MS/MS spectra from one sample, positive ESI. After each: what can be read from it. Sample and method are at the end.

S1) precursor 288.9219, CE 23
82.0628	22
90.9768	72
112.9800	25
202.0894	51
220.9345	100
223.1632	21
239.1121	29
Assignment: Likely inorganic or metal-containing ion. A better scan would help confirm this. Retention time: 22.0 min.

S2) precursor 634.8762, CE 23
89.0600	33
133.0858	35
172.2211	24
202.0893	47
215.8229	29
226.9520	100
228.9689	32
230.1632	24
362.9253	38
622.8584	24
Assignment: No confident formula. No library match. Retention time: 22.0 min.

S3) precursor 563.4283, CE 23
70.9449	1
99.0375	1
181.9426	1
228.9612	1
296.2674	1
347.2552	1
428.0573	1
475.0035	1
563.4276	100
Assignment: Tentative composition C32H60NaO6+. A better scan would help confirm this. Retention time: 22.0 min.

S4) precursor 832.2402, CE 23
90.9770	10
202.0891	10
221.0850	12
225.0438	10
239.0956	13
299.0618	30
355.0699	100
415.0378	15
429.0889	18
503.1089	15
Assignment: Likely siloxane background ion. A better scan would help confirm this. Retention time: 22.0 min.

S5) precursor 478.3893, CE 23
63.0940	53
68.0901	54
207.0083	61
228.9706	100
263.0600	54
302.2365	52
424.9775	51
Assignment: Tentative composition C29H52NO4+. A better scan would help confirm this. Much of the strong signal is not assigned to this ion. The spectrum may be mixed. Retention time: 22.0 min.

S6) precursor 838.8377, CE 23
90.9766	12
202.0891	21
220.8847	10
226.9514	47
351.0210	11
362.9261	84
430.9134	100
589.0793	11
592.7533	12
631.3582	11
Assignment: Reads as salt cluster ion (C12O12F18Na7+). Retention time: 22.0 min.

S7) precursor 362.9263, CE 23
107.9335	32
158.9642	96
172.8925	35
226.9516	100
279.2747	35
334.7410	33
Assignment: Likely inorganic or metal-containing ion. The spectrum may be mixed. Retention time: 22.0 min.

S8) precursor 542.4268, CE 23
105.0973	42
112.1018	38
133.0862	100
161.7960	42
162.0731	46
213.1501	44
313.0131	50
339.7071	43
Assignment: Composition C27H60NO9+; not identified further. A better scan would help confirm this. Much of the strong signal is not assigned to this ion. Retention time: 22.1 min.

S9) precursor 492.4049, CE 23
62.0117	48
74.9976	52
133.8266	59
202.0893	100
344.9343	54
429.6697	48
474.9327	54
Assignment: Tentative composition C30H54NO4+. A better scan would help confirm this. Much of the strong signal is not assigned to this ion. Retention time: 22.0 min.

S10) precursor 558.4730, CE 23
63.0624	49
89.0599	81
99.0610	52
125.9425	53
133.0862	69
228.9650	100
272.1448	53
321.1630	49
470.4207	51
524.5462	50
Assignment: Tentative composition C32H64NO6+. A better scan would help confirm this. Much of the strong signal is not assigned to this ion. Retention time: 22.1 min.

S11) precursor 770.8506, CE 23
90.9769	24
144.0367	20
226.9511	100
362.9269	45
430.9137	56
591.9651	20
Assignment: Reads as salt cluster ion (C11H7O18F6Na10+). A better scan would help confirm this. Retention time: 22.0 min.

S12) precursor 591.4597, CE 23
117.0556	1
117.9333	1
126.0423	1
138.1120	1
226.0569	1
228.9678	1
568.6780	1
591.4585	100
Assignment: Composition C34H64NaO6+; not identified further. This ion alone may not settle the call. Retention time: 21.9 min.

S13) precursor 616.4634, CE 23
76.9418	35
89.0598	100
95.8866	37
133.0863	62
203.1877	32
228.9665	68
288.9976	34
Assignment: Composition C30H66NO11+; not identified further. A better scan would help confirm this. Retention time: 22.1 min.
Annotated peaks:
- 89.0598 C4H9O2+
- 133.0863 C6H13O3+

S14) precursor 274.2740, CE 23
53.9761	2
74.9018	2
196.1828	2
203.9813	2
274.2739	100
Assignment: Tentative composition C16H36NO2+. Retention time: 22.0 min.

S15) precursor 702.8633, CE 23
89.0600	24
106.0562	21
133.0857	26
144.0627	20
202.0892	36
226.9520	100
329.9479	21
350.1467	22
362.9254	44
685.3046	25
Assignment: Reads as salt cluster ion (C10O10F15Na6+). A better scan would help confirm this. Retention time: 22.0 min.

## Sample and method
Organism or sample type: Homo sapiens
Instrument: Thermo Orbitrap Exploris 240
Treatment: HCMV infection (TB40/E-GFP)
Time: 72 hours post infection
Material: cultured fibroblast cells
Strain: HFF-hTERT fibroblasts
Sample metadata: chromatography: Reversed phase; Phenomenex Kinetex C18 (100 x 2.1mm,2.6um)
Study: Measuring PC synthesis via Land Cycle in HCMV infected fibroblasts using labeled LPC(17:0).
